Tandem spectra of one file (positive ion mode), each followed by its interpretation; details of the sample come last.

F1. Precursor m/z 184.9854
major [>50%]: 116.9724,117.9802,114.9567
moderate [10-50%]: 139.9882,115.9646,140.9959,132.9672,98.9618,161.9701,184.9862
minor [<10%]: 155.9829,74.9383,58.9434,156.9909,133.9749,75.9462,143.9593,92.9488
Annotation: Likely inorganic or metal-containing ion. Eluted at 313 s.

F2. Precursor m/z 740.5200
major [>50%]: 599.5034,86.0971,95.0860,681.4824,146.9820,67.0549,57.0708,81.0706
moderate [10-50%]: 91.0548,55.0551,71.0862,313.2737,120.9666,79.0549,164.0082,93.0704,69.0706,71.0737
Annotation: Tentatively the lipid PE 36:4 (C41H74NO8P, [M+H]+). Eluted at 326 s.
Peak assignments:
55.0551 C4H7+
57.0708 C4H9+
67.0549 C5H7+
69.0706 C5H9+
71.0862 C5H11+
79.0549 C6H7+
81.0706 C6H9+
86.0971 C5H12N+
91.0548 C7H7+
93.0704 C7H9+
95.0860 C7H11+
599.5034 C39H67O4+

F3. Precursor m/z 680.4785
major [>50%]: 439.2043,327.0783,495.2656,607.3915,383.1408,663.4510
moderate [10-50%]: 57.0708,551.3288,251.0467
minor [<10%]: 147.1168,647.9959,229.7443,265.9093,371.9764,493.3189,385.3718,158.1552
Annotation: Likely Tris(2,4-di-tert-butylphenyl)phosphate, CC(C)(C)c1ccc(OP(=O)(Oc2ccc(C(C)(C)C)cc2C(C)(C)C)Oc2ccc(C(C)(C)C)cc2C(C)(C)C)c(C(C)(C)C)c1 (C42H63O4P, [M+NH4]+). Likely class: Organic phosphoric acids and derivatives. Eluted at 324 s.
Peak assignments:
57.0708 C4H9+ (piece *C(C)(C)C)
147.1168 C11H15+
158.1552 C9H20NO+
327.0783 C18H16O4P+
383.1408 C22H24O4P+
439.2043 C26H32O4P+
551.3288 C34H48O4P+
607.3915 C38H56O4P+
Chance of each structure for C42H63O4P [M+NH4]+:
Tris(2,4-di-tert-butylphenyl)phosphate, CC(C)(C)c1ccc(OP(=O)(Oc2ccc(C(C)(C)C)cc2C(C)(C)C)Oc2ccc(C(C)(C)C)cc2C(C)(C)C)c(C(C)(C)C)c1: 0.72
other: 0.28

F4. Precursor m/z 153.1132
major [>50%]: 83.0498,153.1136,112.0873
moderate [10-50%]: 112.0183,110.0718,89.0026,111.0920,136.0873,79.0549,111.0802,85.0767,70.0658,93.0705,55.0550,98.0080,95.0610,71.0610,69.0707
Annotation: Composition C7H13N4+; not identified further. Eluted at 325 s.
Peak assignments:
55.0550 C4H7+
69.0707 C5H9+
70.0658 C4H8N+
71.0610 C3H7N2+
85.0767 C4H9N2+
95.0610 C5H7N2+
110.0718 C5H8N3+
111.0920 C6H11N2+
112.0873 C5H10N3+
136.0873 C7H10N3+
153.1136 C7H13N4+ precursor

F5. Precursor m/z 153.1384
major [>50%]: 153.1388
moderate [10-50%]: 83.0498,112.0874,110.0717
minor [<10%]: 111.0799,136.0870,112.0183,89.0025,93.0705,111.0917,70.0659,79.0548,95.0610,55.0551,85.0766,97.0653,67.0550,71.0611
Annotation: Ion formula probably C9H17N2+. This scan alone may not settle the call. Eluted at 306 s.

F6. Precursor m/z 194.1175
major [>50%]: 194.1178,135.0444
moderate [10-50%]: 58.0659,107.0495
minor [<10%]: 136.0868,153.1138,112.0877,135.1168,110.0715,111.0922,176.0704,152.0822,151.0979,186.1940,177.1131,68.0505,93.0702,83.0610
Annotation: Ion C11H16NO2+, likely [M+H]+ of C11H15NO2; structure open. This scan alone may not settle the call. Eluted at 327 s.
Peak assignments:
58.0659 C3H8N+
107.0495 C7H7O+
135.0444 C8H7O2+
135.1168 C10H15+
194.1178 C11H16NO2+ precursor

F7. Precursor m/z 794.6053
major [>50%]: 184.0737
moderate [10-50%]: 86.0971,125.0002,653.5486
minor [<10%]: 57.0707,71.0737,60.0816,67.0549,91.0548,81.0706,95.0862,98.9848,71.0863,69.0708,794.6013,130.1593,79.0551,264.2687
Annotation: Ion formula probably C44H86NNaO7P+. Likely class: Glycerophospholipids. Another ion of the same compound would help confirm this. Eluted at 315 s.
Peak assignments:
57.0707 C4H9+
60.0816 C3H10N+
67.0549 C5H7+
86.0971 C5H12N+
91.0548 C7H7+
794.6013 C44H86NNaO7P+ precursor

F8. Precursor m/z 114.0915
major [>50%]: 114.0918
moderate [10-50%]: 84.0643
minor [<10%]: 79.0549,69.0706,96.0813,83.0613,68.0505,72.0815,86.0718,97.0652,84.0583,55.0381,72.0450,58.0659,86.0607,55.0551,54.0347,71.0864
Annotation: Composition C6H12NO+; not identified further. Eluted at 309 s.
Peak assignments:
54.0347 C3H4N+
55.0551 C4H7+
58.0659 C3H8N+
68.0505 C4H6N+
69.0706 C5H9+
71.0864 C5H11+
72.0450 C3H6NO+
72.0815 C4H10N+
79.0549 C6H7+
86.0607 C4H8NO+
96.0813 C6H10N+
97.0652 C6H9O+
114.0918 C6H12NO+ precursor

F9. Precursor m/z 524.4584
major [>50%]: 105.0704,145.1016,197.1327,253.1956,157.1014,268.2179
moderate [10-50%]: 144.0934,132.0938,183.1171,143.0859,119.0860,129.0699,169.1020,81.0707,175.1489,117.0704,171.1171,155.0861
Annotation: Small ions: 171.1171 C13H15+, 169.1020 C13H13+, 157.1014 C12H13+, 155.0861 C12H11+, 145.1016 C11H13+, 143.0859 C11H11+, 129.0699 C10H9+, 119.0860 C9H11+, 117.0704 C9H9+, 105.0704 C8H9+, 81.0707 C6H9+. Candidate ion formulas, none certain: C32H63NO2P+ 0.11. Eluted at 308 s.

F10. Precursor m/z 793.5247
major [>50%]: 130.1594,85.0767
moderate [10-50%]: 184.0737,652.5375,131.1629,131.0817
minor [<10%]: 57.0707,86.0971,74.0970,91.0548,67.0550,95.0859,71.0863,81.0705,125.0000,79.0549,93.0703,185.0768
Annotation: Small ions: 131.0817 C5H11N2O2+, 130.1594 C8H20N+, 91.0548 C7H7+, 86.0971 C5H12N+, 85.0767 C4H9N2+, 74.0970 C4H12N+, 67.0550 C5H7+, 57.0707 C4H9+. Eluted at 304 s.

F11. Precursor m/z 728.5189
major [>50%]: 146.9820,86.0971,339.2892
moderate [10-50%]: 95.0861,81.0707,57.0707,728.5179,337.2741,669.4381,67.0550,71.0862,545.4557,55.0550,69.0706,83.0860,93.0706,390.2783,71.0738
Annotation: Ion C38H76NNaO8P+, likely [M+Na]+ of C38H76NO8P; structure open. Likely class: Glycerophospholipids. Eluted at 328 s.
Peak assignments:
55.0550 C4H7+
57.0707 C4H9+
67.0550 C5H7+
69.0706 C5H9+
71.0862 C5H11+
81.0707 C6H9+
83.0860 C6H11+
86.0971 C5H12N+
93.0706 C7H9+
95.0861 C7H11+
146.9820 C2H5NaO4P+
339.2892 C19H40NaO3+
545.4557 C33H62NaO4+
728.5179 C38H76NNaO8P+ precursor

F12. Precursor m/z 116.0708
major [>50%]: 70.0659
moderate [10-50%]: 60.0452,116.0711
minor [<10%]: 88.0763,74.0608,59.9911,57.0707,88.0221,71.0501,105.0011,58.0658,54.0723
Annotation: Likely Proline, O=C(O)C1CCCN1 (C5H9NO2, [M+H]+). Likely class: Carboxylic acids and derivatives. Eluted at 322 s.
Peak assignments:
60.0452 C2H6NO+
70.0659 C4H8N+ pyrrolinium (proline/pyrrolidine immonium)
116.0711 C5H10NO2+ precursor
Chance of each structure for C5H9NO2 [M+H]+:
Proline, O=C(O)C1CCCN1: 0.85
other: 0.15

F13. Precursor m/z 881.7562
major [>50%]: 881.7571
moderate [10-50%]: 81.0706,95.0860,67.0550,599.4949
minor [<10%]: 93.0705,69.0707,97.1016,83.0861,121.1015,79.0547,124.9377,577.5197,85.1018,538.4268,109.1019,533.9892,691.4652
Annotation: Ion C55H102NaO6+, likely [M+Na]+ of C55H102O6; structure open. Likely class: Glycerolipids. Eluted at 326 s.
Peak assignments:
67.0550 C5H7+
69.0707 C5H9+
79.0547 C6H7+
81.0706 C6H9+
83.0861 C6H11+
85.1018 C6H13+
93.0705 C7H9+
95.0860 C7H11+
97.1016 C7H13+
109.1019 C8H13+
121.1015 C9H13+
538.4268 C32H58O6+•
881.7571 C55H102NaO6+ precursor

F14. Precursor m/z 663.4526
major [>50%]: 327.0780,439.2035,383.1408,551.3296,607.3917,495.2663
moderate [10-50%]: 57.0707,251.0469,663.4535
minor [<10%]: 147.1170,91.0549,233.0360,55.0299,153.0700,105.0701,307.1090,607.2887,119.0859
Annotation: Small ions: 147.1170 C11H15+, 91.0549 C7H7+, 57.0707 C4H9+. Eluted at 311 s.

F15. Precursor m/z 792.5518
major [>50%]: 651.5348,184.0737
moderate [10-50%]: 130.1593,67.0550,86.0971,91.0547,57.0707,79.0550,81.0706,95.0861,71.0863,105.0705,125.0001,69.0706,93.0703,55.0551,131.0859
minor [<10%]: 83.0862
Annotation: Ion formula probably C45H79NO8P+. Likely class: Glycerophospholipids. Eluted at 324 s.
Peak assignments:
55.0551 C4H7+
57.0707 C4H9+
67.0550 C5H7+
69.0706 C5H9+
71.0863 C5H11+
79.0550 C6H7+
81.0706 C6H9+
83.0862 C6H11+
86.0971 C5H12N+
91.0547 C7H7+
93.0703 C7H9+
95.0861 C7H11+
105.0705 C8H9+
125.0001 C2H6O4P+
130.1593 C8H20N+
131.0859 C10H11+
184.0737 C5H15NO4P+

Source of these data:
Organism: Mus musculus
Mass spectrometer: Q Exactive Plus
Sample: material: lung tissue; health: influenza; extract: methanol-water then dichloromethane-methanol; method: C8 reverse phase, positive polarity, ddMS2, Q Exactive Plus; latitude and longitude as deposited: 35.19 N, 97.44 W; treatment: influenza A virus infection
Data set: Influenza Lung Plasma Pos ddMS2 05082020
